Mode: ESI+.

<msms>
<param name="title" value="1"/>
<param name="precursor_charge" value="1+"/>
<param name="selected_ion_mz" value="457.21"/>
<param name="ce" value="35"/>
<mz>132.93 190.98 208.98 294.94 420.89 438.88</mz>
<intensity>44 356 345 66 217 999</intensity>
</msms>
Best ion formula, uncertain: C22H33O10+. This spectrum alone may not be enough to confirm it. tR 21.4 min.

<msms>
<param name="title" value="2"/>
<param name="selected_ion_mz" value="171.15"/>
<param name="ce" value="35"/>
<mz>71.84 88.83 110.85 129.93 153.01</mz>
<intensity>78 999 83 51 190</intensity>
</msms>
Best ion formula, uncertain: C9H19N2O+. This spectrum alone may not be enough to confirm it. tR 21.8 min.

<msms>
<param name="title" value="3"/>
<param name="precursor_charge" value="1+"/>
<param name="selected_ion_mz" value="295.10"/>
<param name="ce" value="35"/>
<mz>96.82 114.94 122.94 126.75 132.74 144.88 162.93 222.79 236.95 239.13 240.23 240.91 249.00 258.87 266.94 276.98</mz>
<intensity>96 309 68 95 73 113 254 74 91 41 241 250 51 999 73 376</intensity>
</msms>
Best ion formula, uncertain: C11H19O9+. This spectrum alone may not be enough to confirm it. tR 21.7 min.

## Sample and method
Source given for the study: Solanum lycopersicum
Acquired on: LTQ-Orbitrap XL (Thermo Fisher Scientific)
This injection: isolate: KTP001; organism: Solanum lycopersicum; dev stage: stage 1 fruit; tissue: fruit
Title: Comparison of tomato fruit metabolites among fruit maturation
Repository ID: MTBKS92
